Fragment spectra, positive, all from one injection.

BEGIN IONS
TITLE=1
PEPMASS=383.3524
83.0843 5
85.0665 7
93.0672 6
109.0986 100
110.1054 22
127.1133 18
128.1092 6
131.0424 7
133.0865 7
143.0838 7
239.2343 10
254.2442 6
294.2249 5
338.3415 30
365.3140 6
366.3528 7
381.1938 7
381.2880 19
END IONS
Ion formula C24H47O3+; adduct and structure open. Much of the strong signal is not assigned to this ion. RT 468 s.

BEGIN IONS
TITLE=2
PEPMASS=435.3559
82.1183 12
85.0655 6 C5H9O+
85.0989 5
95.0840 9
98.9831 100
103.0367 10
105.0708 8
109.1025 8
116.9940 7
191.1003 5
194.9942 5
198.0227 5
210.9898 5
365.1844 7
433.3050 12
433.3491 6
END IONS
Ion formula probably C24H48N2NaO3+. This scan alone may not settle the call. RT 470 s.
Candidates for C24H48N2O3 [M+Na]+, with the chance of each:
34% 2-amino-6-(octadecanoylamino)hexanoic acid, CCCCCCCCCCCCCCCCCC(=O)NCCCCC(N)C(=O)O
66% none of these

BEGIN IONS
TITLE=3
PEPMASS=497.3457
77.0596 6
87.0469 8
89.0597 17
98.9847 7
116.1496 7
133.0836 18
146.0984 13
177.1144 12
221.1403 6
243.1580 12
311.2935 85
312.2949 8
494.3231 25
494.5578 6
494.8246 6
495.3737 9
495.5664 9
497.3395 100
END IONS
Low-mass fragments fit 89.0597 C4H9O2+, 77.0596 C3H9O2+. RT 471 s.

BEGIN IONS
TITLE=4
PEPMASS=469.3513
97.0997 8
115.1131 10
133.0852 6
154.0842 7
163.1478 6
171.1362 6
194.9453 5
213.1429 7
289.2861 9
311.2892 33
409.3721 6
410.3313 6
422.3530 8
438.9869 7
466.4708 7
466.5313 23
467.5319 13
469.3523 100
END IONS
Neutral losses: C6H12O6 to 289.2861. Low-mass fragments fit 163.1478 C12H19+. RT 473 s.

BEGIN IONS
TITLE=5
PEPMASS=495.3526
89.0588 18
98.9842 4 H4O4P+
133.0864 29
177.1101 13
221.1389 4
311.2939 100 C20H39O2+
312.2968 30
END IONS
Ion formula probably C24H52N2O6P+. This scan alone may not settle the call. RT 473 s.

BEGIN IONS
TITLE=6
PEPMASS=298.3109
81.0704 3 C6H9+
83.0867 4
84.0782 2
114.0897 3
116.1074 4 C6H14NO+
127.1101 3
153.1593 3
177.1447 2
221.1912 3
238.2521 3 C16H32N+ loss of C3H8O
242.2559 3
254.2862 3
256.2621 42 C16H34NO+ loss of C3H6
257.2724 3
260.1164 3
280.2955 2
296.3015 4
298.3098 100 C19H40NO+ (precursor)
END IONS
Likely formula C19H39NO ([M+H]+, ion C19H40NO+). RT 475 s.
Candidates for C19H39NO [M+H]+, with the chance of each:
12% Hexadecanoic acid propylamide, CCCCCCCCCCCCCCCC(=O)NCCC
9% Palmitoylisopropylamide, CCCCCCCCCCCCCCCC(=O)NC(C)C
79% none of these

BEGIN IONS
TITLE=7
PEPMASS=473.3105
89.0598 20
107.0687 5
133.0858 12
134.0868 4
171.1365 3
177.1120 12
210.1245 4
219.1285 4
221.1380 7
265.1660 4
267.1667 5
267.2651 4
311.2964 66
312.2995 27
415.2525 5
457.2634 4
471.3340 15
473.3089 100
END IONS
Ion formula probably C25H45O8+. This scan alone may not settle the call. RT 476 s.

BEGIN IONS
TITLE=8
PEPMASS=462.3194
81.0692 8 C6H9+
89.0601 33
97.1022 7
109.0978 10
115.0801 8
124.1155 7
133.0843 24
177.1082 14
184.1090 8
185.1296 7
223.0600 9 C11H11O5+
267.2657 16
286.3143 9
299.0575 8
311.2158 9
311.2940 100 C20H39O2+
312.3001 21
371.2325 8
END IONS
Ion formula probably C27H44NO5+. This scan alone may not settle the call. RT 476 s.
Candidates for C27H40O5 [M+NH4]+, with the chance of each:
10% CC1CCC2(OC1)OC1CC3C4CCC5CC(O)CCC5(C)C4C(=O)C(=O)C3(C)C1C2C
7% CC1COC2(OC3CC4C5CCC6CC(O)CCC6(C)C5CC(=O)C4(C)C3C2C)C(=O)C1
3% Nummularogenin, CC1CCC2(OC1)OC1CC3C4CCC5CC(O)C(=O)CC5(C)C4CC(=O)C3(C)C1C2C
80% none of these

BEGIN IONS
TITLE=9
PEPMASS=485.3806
81.0721 4
85.1005 5 C6H13+
95.0844 5 C7H11+
102.0681 5
121.1009 5 C9H13+
126.1358 6
133.0845 11
278.3422 4
283.1832 5
300.7117 4
311.2948 59 C20H39O2+
312.2979 17
464.2669 4
471.2982 5
482.7841 6
483.3379 4
483.3660 5
485.3817 100 C28H53O6+ (precursor)
END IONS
Ion formula probably C28H53O6+. This scan alone may not settle the call. RT 476 s.
Candidates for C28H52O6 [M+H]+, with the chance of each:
20% C=C(C)C(=O)OCCOCCOCCOC(=O)CCCCCCCCCCCCCCCCC
80% none of these

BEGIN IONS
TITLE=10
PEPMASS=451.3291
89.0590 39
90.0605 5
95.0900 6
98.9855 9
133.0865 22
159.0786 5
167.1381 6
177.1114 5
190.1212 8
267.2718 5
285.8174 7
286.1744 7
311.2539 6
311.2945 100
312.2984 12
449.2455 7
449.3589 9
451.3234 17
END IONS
Low-mass fragments fit 133.0865 C6H13O3+, 89.0590 C4H9O2+. RT 476 s.

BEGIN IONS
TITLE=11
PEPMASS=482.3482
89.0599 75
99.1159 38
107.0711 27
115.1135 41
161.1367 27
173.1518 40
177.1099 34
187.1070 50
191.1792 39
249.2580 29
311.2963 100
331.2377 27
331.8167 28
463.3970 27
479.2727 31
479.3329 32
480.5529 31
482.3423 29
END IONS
Low-mass fragments fit 107.0711 C4H11O3+, 99.1159 C7H15+, 89.0599 C4H9O2+. RT 476 s.

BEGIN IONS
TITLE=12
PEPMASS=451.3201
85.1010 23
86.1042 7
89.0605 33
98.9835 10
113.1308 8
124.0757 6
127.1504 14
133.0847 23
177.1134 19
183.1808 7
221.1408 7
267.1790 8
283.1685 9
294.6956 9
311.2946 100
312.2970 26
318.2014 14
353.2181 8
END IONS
Ranked ion formulas (unconfirmed): C23H48O6P+ (50% of fragment height). Low-mass fragments fit 124.0757 C7H10NO+, 89.0605 C4H9O2+, 85.1010 C6H13+. RT 477 s.

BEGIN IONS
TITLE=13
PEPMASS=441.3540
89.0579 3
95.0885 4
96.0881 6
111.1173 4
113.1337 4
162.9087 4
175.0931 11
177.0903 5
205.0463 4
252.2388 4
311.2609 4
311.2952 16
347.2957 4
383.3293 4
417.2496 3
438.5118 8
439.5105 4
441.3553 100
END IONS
Ion formula probably C26H49O5+. This scan alone may not settle the call. RT 477 s.

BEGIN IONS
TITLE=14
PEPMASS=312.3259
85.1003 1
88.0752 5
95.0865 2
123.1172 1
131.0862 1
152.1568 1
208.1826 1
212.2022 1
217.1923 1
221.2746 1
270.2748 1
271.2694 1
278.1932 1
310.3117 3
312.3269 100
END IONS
Likely formula C20H41NO ([M+H]+, ion C20H42NO+). RT 482 s.

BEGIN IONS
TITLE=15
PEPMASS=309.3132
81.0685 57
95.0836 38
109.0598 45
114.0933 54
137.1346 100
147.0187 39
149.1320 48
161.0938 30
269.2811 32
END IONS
Ion formula probably C21H41O+. This scan alone may not settle the call. RT 486 s.

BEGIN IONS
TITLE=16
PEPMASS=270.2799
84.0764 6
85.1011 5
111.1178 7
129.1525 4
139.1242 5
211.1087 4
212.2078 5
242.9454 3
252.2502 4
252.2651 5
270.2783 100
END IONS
Ion formula probably C17H36NO+. RT 488 s.

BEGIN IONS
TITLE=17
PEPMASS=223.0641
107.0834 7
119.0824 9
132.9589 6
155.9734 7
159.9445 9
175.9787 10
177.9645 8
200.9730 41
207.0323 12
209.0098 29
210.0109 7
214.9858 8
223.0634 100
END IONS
Ion formula probably C9H19S3+. This scan alone may not settle the call. RT 488 s.

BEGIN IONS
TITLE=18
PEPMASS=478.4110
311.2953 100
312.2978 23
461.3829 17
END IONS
Ion formula C26H56NO6+; adduct and structure open. Much of the strong signal is not assigned to this ion. RT 489 s.

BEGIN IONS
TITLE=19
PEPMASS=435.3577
98.9833 100 H4O4P+
116.9950 6
182.9971 4
194.9967 10
311.2959 52
312.3021 6
417.3613 4
END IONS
[M+H]+ of C24H51O4P; best candidate, uncertain: Tris(2-ethylhexyl)phosphate, CCCCC(CC)COP(=O)(OCC(CC)CCCC)OCC(CC)CCCC. Class: Organic phosphoric acids and derivatives. This scan alone may not settle the call. RT 491 s.
Candidates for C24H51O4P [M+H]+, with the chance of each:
60% Tris(2-ethylhexyl)phosphate, CCCCC(CC)COP(=O)(OCC(CC)CCCC)OCC(CC)CCCC
7% dodecyl dihexyl phosphate, CCCCCCCCCCCCOP(=O)(OCCCCCC)OCCCCCC
5% trioctyl phosphate, CCCCCCCCOP(=O)(OCCCCCCCC)OCCCCCCCC
3% didodecyl hydrogen phosphate, CCCCCCCCCCCCOP(=O)(O)OCCCCCCCCCCCC
25% none of these

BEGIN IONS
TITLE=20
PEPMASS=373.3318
81.0699 7 C6H9+
85.1002 10 C6H13+
91.0589 7
95.0854 9 C7H11+
97.1019 6 C7H13+
111.0779 8
124.1182 6
137.1350 9
168.0899 7
211.1816 7
226.0482 6
229.0544 11
267.2665 27 C18H35O+
270.9823 7
286.0138 6
311.2948 100 C20H39O2+ loss of C2H6O2
312.2995 20
371.2291 6
END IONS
Likely formula C22H44O4 ([M+H]+, ion C22H45O4+). RT 492 s.
Candidates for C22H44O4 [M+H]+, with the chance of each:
37% 2-(2-hydroxyethoxy)ethyl octadecanoate, CCCCCCCCCCCCCCCCCC(=O)OCCOCCO
13% 2-(2-hydroxyethoxy)ethyl 16-methylheptadecanoate, CC(C)CCCCCCCCCCCCCCC(=O)OCCOCCO
5% 2-(2-hydroxyethoxy)ethyl 2-octyldecanoate, CCCCCCCCC(CCCCCCCC)C(=O)OCCOCCO
45% none of these

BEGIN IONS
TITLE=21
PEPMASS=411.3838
81.0694 4 C6H9+
85.1058 6
109.1006 100 C8H13+
110.1045 11
127.1092 7
267.2756 6
301.1541 4
393.3728 8 C26H49O2+ loss of H2O
394.3648 4
411.3863 12 C26H51O3+ (precursor)
END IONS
Likely formula C26H50O3 ([M+H]+, ion C26H51O3+). This scan alone may not settle the call. RT 501 s.
Candidates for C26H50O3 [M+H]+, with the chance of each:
13% 4-(oxolan-2-yl)butan-2-yl octadecanoate, CCCCCCCCCCCCCCCCCC(=O)OC(C)CCC1CCCO1
87% none of these

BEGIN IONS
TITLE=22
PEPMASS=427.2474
95.0827 5
97.0993 4
109.1008 100 C8H13+
127.1121 25 C8H15O+
128.1144 4
194.9993 5
229.0019 5
393.3749 12
425.4051 4
END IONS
Ion formula probably C26H35O5+. RT 501 s.
Candidates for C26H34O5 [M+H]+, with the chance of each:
20% Penisarin B, COc1cc(C)c2c3c(c(=O)oc2c1)CC(C1(C)CCC2C(C)(C)C(O)CCC21C)O3
80% none of these

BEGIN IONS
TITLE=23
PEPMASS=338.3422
81.0709 4
83.0850 7 C6H11+
95.0841 2
97.0657 3
97.1009 7 C7H13+
100.0765 3 C5H10NO+
111.0802 4 C7H11O+
111.1167 3 C8H15+
114.0909 4 C6H12NO+
121.1016 5 C9H13+
123.1163 3 C9H15+
125.1339 2
135.1168 6 C10H15+
149.1332 4 C11H17+
303.3049 8 C22H39+ loss of H2O + NH3
321.3146 17 C22H41O+ loss of NH3
322.3142 3
338.3423 100 C22H44NO+ (precursor)
END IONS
Tentatively the lipid FA 22:1 amide (C22H43NO, [M+H]+). RT 501 s.

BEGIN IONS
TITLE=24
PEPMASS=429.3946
81.0695 5 C6H9+
109.1009 100 C8H13+
110.1048 12
127.1108 27 C8H15O+
393.3716 19 C26H49O2+ loss of 2 H2O
411.3735 7
427.2505 4
427.2986 9
END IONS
Ion formula C26H53O4+; adduct and structure open. This scan alone may not settle the call. RT 502 s.

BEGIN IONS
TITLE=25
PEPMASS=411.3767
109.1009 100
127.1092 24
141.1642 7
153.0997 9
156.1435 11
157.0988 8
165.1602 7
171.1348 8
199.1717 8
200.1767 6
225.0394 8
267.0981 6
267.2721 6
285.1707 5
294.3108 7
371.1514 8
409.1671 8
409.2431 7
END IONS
Low-mass fragments fit 141.1642 C10H21+, 109.1009 C8H13+. RT 503 s.

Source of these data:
Source: Homo sapiens
Acquired on: maXis
Study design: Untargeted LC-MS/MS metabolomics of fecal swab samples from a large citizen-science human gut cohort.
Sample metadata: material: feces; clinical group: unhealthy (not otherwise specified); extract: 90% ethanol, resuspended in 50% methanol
Dataset: AmericanGut3K dataset
MassIVE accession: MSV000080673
